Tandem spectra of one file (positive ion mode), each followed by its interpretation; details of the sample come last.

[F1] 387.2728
55.0544	87	C4H7+
57.0701	90	C4H9+
69.0699	397	C5H9+
71.0855	91	C5H11+
81.0698	130	C6H9+
83.0854	244	C6H11+
85.0283	234	C4H5O2+
95.0854	176	C7H11+
97.0647	178	C6H9O+
97.1011	116	C7H13+
109.1011	93	C8H13+
111.0803	97	C7H11O+
115.0751	127	C6H11O2+
121.1011	87	C9H13+
125.0596	187	C7H9O2+
125.0960	103	C8H13O+
129.0546	95	C6H9O3+
135.1167	91	C10H15+
143.0701	999	C7H11O3+
147.0649	120	C6H11O4+
161.0806	485	C7H13O4+
175.0965	158	C8H15O4+
189.1116	90	C9H17O4+
191.1792	88	C14H23+
209.1896	106	C14H25O+
227.2002	110	C14H27O2+
240.2319	109
255.2316	125	C16H31O2+
C21H39O6+; most likely C21H38O6 as [M+H]+. No structure assigned. This scan alone may not settle the call. (p = 0.72). Eluted at 392 s.

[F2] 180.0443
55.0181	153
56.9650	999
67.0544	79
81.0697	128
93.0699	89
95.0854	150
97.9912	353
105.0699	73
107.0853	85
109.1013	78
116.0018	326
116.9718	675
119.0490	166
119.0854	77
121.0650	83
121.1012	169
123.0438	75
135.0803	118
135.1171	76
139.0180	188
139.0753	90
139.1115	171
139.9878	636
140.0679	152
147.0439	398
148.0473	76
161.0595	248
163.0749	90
Low-mass fragments fit 105.0699 C8H9+, 67.0544 C5H7+, 55.0181 C3H3O+. Eluted at 388 s.

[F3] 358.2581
55.0545	51	C4H7+
57.0701	163	C4H9+
67.0543	66	C5H7+
69.0699	125	C5H9+
71.0855	148	C5H11+
81.0698	139	C6H9+
83.0854	132	C6H11+
84.0443	321	C4H6NO+
85.1011	71	C6H13+
93.0698	48	C7H9+
95.0854	233	C7H11+
97.1011	103	C7H13+
101.0598	61	C5H9O2+
102.0549	302	C4H8NO2+
107.0853	67	C8H11+
109.1011	138	C8H13+
111.0441	48	C6H7O2+
111.1168	46	C8H15+
121.1011	61	C9H13+
123.1165	73	C9H15+
125.0957	40
129.0547	62	C6H9O3+
130.0498	914	C5H8NO3+
135.1167	53	C10H15+
148.0602	999	C5H10NO4+
149.1323	51	C11H17+
211.2052	40	C14H27O+
323.2576	68
Likely 2-(tetradecanoylamino)pentanedioic acid, CCCCCCCCCCCCCC(=O)NC(CCC(=O)O)C(=O)O or a close isomer (C19H35NO5, [M+H]+). Likely class: Carboxylic acids and derivatives. (p = 0.81). Eluted at 387 s.
Structure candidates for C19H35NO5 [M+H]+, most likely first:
2-(tetradecanoylamino)pentanedioic acid, CCCCCCCCCCCCCC(=O)NC(CCC(=O)O)C(=O)O: 81%
something else: 19%

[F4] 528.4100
57.0701	174	C4H9+
71.0855	221	C5H11+
73.0647	58	C4H9O+
83.0855	39
85.1011	238	C6H13+
87.0440	52	C4H7O2+
89.0596	999	C4H9O2+
90.0629	17
95.0854	17
97.1013	24
99.1168	31
107.0702	26
117.0909	49	C6H13O2+
130.0862	53
133.0858	593	C6H13O3+
141.1637	41	C10H21+
177.1120	200	C8H17O4+
185.1897	17
221.1379	39
226.2166	18
229.2161	64	C14H29O2+
273.2424	44	C16H33O3+
283.1744	29
327.2013	22
371.2270	111	C16H35O9+
511.3838	130	C26H55O9+ loss of NH3
512.3873	22
528.4102	33	C26H58NO9+ precursor
Likely CCCCCCCCCCOCCOCCOCCOCCOCCOCCOCCOCCO or a close isomer (C26H54O9, [M+NH4]+). Likely class: Organooxygen compounds. (p = 0.71). Eluted at 390 s.
Structure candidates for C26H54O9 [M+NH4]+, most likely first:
CCCCCCCCCCOCCOCCOCCOCCOCCOCCOCCOCCO: 71%
something else: 29%

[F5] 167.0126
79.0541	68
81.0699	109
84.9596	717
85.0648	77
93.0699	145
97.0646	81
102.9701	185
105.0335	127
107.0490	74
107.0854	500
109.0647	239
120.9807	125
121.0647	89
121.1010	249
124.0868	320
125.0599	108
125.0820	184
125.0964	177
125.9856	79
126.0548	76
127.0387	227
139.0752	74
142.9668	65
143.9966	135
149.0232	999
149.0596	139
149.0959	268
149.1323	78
Probably not a sample metabolite as such: calcium adduct ion, CaC5H7N2O2+. This scan alone may not settle the call. (p = 0.87). Eluted at 388 s.

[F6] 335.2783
55.0545	30
57.0701	259	C4H9+
67.0544	36
69.0700	41	C5H9+
71.0855	285	C5H11+
73.0647	41	C4H9O+
81.0698	91	C6H9+
83.0855	63	C6H11+
85.1011	270	C6H13+
89.0596	999
93.0698	43	C7H9+
95.0855	105	C7H11+
97.1012	35
105.0698	28
107.0703	84	C4H11O3+
107.0853	41	C8H11+
109.1011	56	C8H13+
120.0811	28
121.1010	37
123.1169	27
130.0862	62
133.0858	364
135.1170	30
151.0960	74	C6H15O4+
177.1121	81
195.1225	239	C8H19O5+
213.1848	93
317.2498	38
Tentatively 2-[2-[2-(2-decoxyethoxy)ethoxy]ethoxy]ethanol, CCCCCCCCCCOCCOCCOCCOCCO or a related isomer (C18H38O5, [M+H]+). Likely class: Organooxygen compounds. (p = 0.67). Eluted at 393 s.
Structure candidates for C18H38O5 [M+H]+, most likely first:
2-[2-[2-(2-decoxyethoxy)ethoxy]ethoxy]ethanol, CCCCCCCCCCOCCOCCOCCOCCO: 67%
something else: 33%

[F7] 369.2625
55.0545	267	C4H7+
57.0701	112	C4H9+
67.0543	156	C5H7+
69.0699	272	C5H9+
81.0698	309	C6H9+
83.0854	999	C6H11+
93.0698	178	C7H9+
95.0854	325	C7H11+
97.0648	90	C6H9O+
97.1011	517	C7H13+
107.0854	210	C8H11+
109.1010	208	C8H13+
111.0803	487	C7H11O+
116.0703	100
121.1010	162	C9H13+
125.0959	538	C8H13O+
128.0705	128
129.0907	130	C7H13O2+
135.1167	167	C10H15+
139.0751	122	C8H11O2+
153.0908	115	C9H13O2+
157.0857	145	C8H13O3+
163.1480	91	C12H19+
175.0963	729	C8H15O4+
189.1119	619	C9H17O4+
327.0775	99
328.0809	653
369.2658	231	C21H37O5+ precursor
C21H37O5+; most likely C21H36O5 as [M+H]+. No structure assigned. (p = 0.75). Eluted at 387 s.

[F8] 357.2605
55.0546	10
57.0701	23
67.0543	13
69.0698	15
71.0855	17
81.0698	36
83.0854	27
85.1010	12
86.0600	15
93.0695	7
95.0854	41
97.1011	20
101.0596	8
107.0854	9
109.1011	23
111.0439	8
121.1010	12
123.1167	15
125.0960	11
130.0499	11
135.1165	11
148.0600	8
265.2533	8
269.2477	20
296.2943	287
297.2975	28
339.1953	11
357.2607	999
Ion formula probably C18H38NaO5+. Eluted at 391 s.

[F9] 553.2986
67.0542	26	C5H7+
69.0700	14	C5H9+
71.0856	33	C5H11+
81.0698	25	C6H9+
83.0855	27	C6H11+
93.0699	15	C7H9+
95.0854	24	C7H11+
97.1011	46	C7H13+
99.0804	35	C6H11O+
101.0597	61	C5H9O2+
107.0855	21	C8H11+
109.1011	23	C8H13+
111.0799	12	C7H11O+
125.0960	75	C8H13O+
129.0908	39	C7H13O2+
135.0800	12	C9H11O+
153.0908	14	C9H13O2+
189.1117	68	C9H17O4+
193.0828	13	C9H14NaO3+
211.0939	126	C9H16NaO4+
227.1274	78	C12H19O4+
249.1089	19	C12H18NaO4+
343.2114	40	C18H31O6+
365.1930	174	C18H30NaO6+
366.1956	17
437.2134	69	C21H34NaO8+
481.2745	12
553.2956	999	C27H46NaO10+ precursor
Ion formula probably C27H46NaO10+. Eluted at 387 s.

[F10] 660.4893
57.0701	173	C4H9+
71.0855	221	C5H11+
73.0647	79	C4H9O+
83.0854	41	C6H11+
85.1011	248	C6H13+
87.0440	99	C4H7O2+
89.0596	999	C4H9O2+
90.0629	19
97.1010	21
99.1168	27
101.0596	18
107.0702	26
117.0908	76	C6H13O2+
130.0861	58
131.0703	25
133.0857	519	C6H13O3+
141.1636	39
175.0964	23
177.1119	190	C8H17O4+
185.1895	21
221.1382	34
226.2163	18
229.2158	63	C14H29O2+
273.2422	46	C16H33O3+
283.1741	21
503.3053	24
643.4623	46	C32H67O12+ loss of NH3
660.4932	48	C32H70NO12+ precursor
Tentatively CCCCCCCCCCOCCOCCOCCOCCOCCOCCOCCOCCOCCOCCOCCO or a related isomer (C32H66O12, [M+NH4]+). Likely class: Organooxygen compounds. (p = 0.60). Eluted at 389 s.
Structure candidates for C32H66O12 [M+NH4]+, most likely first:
CCCCCCCCCCOCCOCCOCCOCCOCCOCCOCCOCCOCCOCCOCCO: 60%
something else: 40%

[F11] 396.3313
57.0701	208	C4H9+
69.0699	35
71.0855	231	C5H11+
73.0648	34
81.0699	34
83.0854	46	C6H11+
85.1011	242	C6H13+
89.0596	999	C4H9O2+
90.0628	24
95.0854	44	C7H11+
97.1012	36
99.1168	22
107.0702	33
107.0853	24
109.1011	35
125.0960	25
130.0862	48
133.0858	585	C6H13O3+
141.1637	25
151.0963	50	C6H15O4+
177.1120	119	C8H17O4+
195.1226	38
229.2160	48
239.1487	371	C10H23O6+
240.1523	29
355.1516	67
379.3052	309	C20H43O6+ loss of NH3
380.3087	43
Tentatively 2-[2-[2-[2-(2-decoxyethoxy)ethoxy]ethoxy]ethoxy]ethanol, CCCCCCCCCCOCCOCCOCCOCCOCCO or a related isomer (C20H42O6, [M+NH4]+). Likely class: Organooxygen compounds. (p = 0.52). Eluted at 390 s.
Structure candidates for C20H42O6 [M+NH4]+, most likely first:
2-[2-[2-[2-(2-decoxyethoxy)ethoxy]ethoxy]ethoxy]ethanol, CCCCCCCCCCOCCOCCOCCOCCOCCO: 52%
CCCCC(C)CCCCOCCOCCOCCOCCOCCO: 6%
CCCCCCC(C)CCOCCOCCOCCOCCOCCO: 5%
CC(C)CCCCCCCOCCOCCOCCOCCOCCO: 4%
CCCCCC(C)CCCOCCOCCOCCOCCOCCO: 4%
something else: 29%

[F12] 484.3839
57.0701	162	C4H9+
69.0699	27
71.0855	205	C5H11+
73.0648	40
81.0699	23
83.0855	38
85.1011	202	C6H13+
87.0440	41	C4H7O2+
89.0596	999	C4H9O2+
95.0855	30
97.1010	21
99.1166	26
107.0702	28
109.1010	22
117.0909	26
130.0862	53
133.0858	593	C6H13O3+
141.1635	30
177.1119	192	C8H17O4+
221.1379	33
229.2159	29
239.1483	32
273.2419	33
283.1747	37
327.2008	218	C14H31O8+
467.3592	135
468.3622	22
484.3816	66	C24H54NO8+ precursor
Tentatively CCCCCCCCCCOCCOCCOCCOCCOCCOCCOCCO or a related isomer (C24H50O8, [M+NH4]+). Likely class: Organooxygen compounds. (p = 0.67). Eluted at 389 s.
Structure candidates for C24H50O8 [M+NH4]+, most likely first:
CCCCCCCCCCOCCOCCOCCOCCOCCOCCOCCO: 67%
something else: 33%

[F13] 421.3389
57.0702	54	C4H9+
69.0699	46	C5H9+
71.0854	54	C5H11+
81.0698	100	C6H9+
83.0490	207	C5H7O+
83.0854	59	C6H11+
85.0647	42	C5H9O+
95.0854	93	C7H11+
97.1011	47	C7H13+
99.0803	52	C6H11O+
107.0855	41	C8H11+
109.1014	59	C8H13+
121.1011	42	C9H13+
123.1167	834	C9H15+
124.1200	60
125.0960	61	C8H13O+
126.0524	420	C4H9NNaO2+
127.1116	85	C8H15O+
141.1273	69	C9H17O+
170.1171	44	C9H16NO2+
217.1426	55
227.2004	99	C14H27O2+
296.2943	147	C19H38NO+
318.2762	298	C19H37NNaO+
341.2664	76
363.3338	385	C21H44N2NaO+ loss of C2H2O2
364.3378	58
421.3400	999	C23H46N2NaO3+ precursor
C23H46N2NaO3+; most likely C23H46N2O3 as [M+Na]+. No structure assigned. (p = 0.76). Eluted at 384 s.
Structure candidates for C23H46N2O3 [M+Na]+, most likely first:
pendecamaine, CCCCCCCCCCCCCCCC(=O)NCCC[N+](C)(C)CC(=O)[O-]: 52%
CCCCCCCCC(CCCCCC)C([O-])=NCCC[N+](C)(C)CC(=O)O: 7%
something else: 41%

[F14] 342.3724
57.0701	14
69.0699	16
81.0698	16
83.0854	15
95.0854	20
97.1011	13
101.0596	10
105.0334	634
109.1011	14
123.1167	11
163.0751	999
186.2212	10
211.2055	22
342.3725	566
C22H48NO+; most likely C22H48NO as [M]+. No structure assigned. Eluted at 391 s.

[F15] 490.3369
55.0545	152	C4H7+
57.0703	135	C4H9+
59.0494	188	C3H7O+
67.0544	139	C5H7+
69.0699	229	C5H9+
81.0699	266	C6H9+
83.0855	276	C6H11+
93.0697	163	C7H9+
95.0855	382	C7H11+
97.1010	209	C7H13+
101.0597	388	C5H9O2+
107.0855	183	C8H11+
109.1012	302	C8H13+
111.0441	224	C6H7O2+
121.1009	168	C9H13+
123.1169	153	C9H15+
125.0960	234	C8H13O+
129.0545	196	C6H9O3+
135.1168	172	C10H15+
175.0967	148	C8H15O4+
185.0809	445	C9H13O4+
189.1122	182	C9H17O4+
203.0912	591	C9H15O5+
213.1115	173	C11H17O4+
271.2263	248	C16H31O3+
327.2525	459	C19H35O4+
455.2995	635	C25H43O7+ loss of H2O + NH3
490.3440	999
Ion formula probably C25H48NO8+. This ion alone may not settle the call. (p = 0.54). Eluted at 388 s.

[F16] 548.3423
55.0544	93	C4H7+
67.0543	89	C5H7+
69.0699	58	C5H9+
71.0855	147	C5H11+
81.0698	97	C6H9+
83.0854	159	C6H11+
89.0595	66	C4H9O2+
95.0854	84	C7H11+
97.1011	348	C7H13+
99.0804	209	C6H11O+
107.0854	119	C8H11+
109.1012	61	C8H13+
111.0805	60	C7H11O+
125.0960	563	C8H13O+
135.0802	54	C9H11O+
153.0909	82	C9H13O2+
171.1011	106	C9H15O3+
189.1119	620	C9H17O4+
213.1121	68	C11H17O4+
227.1274	999	C12H19O4+
228.1315	64
245.1375	107	C12H21O5+
343.2109	690	C18H31O6+
344.2148	66
397.2215	431
415.2319	360	C21H35O8+
513.3044	372	C27H45O9+ loss of H2O + NH3
514.3076	62
Ion formula probably C27H50NO10+. Eluted at 387 s.

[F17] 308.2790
57.0701	243	C4H9+
59.0493	39
67.0543	52	C5H7+
69.0701	62	C5H9+
71.0855	282	C5H11+
81.0698	96	C6H9+
83.0855	71	C6H11+
85.1011	262	C6H13+
89.0596	999
93.0696	46	C7H9+
95.0854	137	C7H11+
97.1014	41	C7H13+
99.0803	34
107.0702	75	C4H11O3+
107.0855	65	C8H11+
109.1011	89	C8H13+
121.1009	49	C9H13+
123.1169	43	C9H15+
130.0861	66
133.0858	298
135.1167	40	C10H15+
151.0963	784	C6H15O4+
193.1220	46
207.2107	51	C15H27+
289.2160	37
291.1953	64
291.2541	329
292.2551	32
Tentatively 2-[2-(2-decoxyethoxy)ethoxy]ethanol, CCCCCCCCCCOCCOCCOCCO or a related isomer (C16H34O4, [M+NH4]+). Likely class: Organooxygen compounds. (p = 0.52). Eluted at 390 s.
Structure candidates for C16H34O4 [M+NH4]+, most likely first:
2-[2-(2-decoxyethoxy)ethoxy]ethanol, CCCCCCCCCCOCCOCCOCCO: 52%
2-[2-[2-(8-methylnonoxy)ethoxy]ethoxy]ethanol, CC(C)CCCCCCCOCCOCCOCCO: 11%
something else: 37%

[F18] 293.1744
57.0701	104	C4H9+
69.0699	11
71.0855	212	C5H11+
81.0698	15
85.1011	109	C6H13+
95.0855	19
107.0854	10
109.1011	12
149.0232	999	C8H5O3+
150.0265	49
151.1115	10
167.0336	59	C8H7O4+
190.0494	22
275.2003	17
Tentatively 2-nonoxycarbonylbenzoic acid, CCCCCCCCCOC(=O)c1ccccc1C(=O)O or a related isomer (C17H24O4, [M+H]+). Likely class: Benzene and substituted derivatives. (p = 0.52). Eluted at 392 s.
Structure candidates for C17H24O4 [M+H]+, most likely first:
monoisononyl phthalate, CC(C)CCCCCCOC(=O)c1ccccc1C(=O)O: 18%
2-nonoxycarbonylbenzoic acid, CCCCCCCCCOC(=O)c1ccccc1C(=O)O: 17%
something else: 65%

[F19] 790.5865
57.0337	77	C3H5O+
59.0493	999	C3H7O+
60.0527	17
87.0440	15
99.0803	33
100.0755	17
101.0959	21
115.0752	58	C6H11O2+
117.0908	464	C6H13O2+
118.0941	17
125.0960	11
158.1172	18
175.1327	189	C9H19O3+
176.1359	10
189.1120	11
227.1275	21
233.1744	70	C12H25O4+
291.2166	17
[M+NH4]+ of C39H80O14, probably CC(O)COC(C)COC(C)COC(C)COC(C)COC(C)COC(C)COC(C)COC(C)COC(C)COC(C)COC(C)COC(C)CO. Likely class: Organooxygen compounds. (p = 0.77). Eluted at 385 s.
Structure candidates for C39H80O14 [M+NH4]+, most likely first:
CC(O)COC(C)COC(C)COC(C)COC(C)COC(C)COC(C)COC(C)COC(C)COC(C)COC(C)COC(C)COC(C)CO: 77%
something else: 23%

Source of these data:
Source given for the study: built environment
Instrument: Q Exactive
Method: C18 positive ESI Q Exactive Plus
Extract: 50% ethanol
Setting: research building
Surface location: stair_handrail
Material: metal surface swab
Dataset: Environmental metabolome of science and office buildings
Tags: built environment
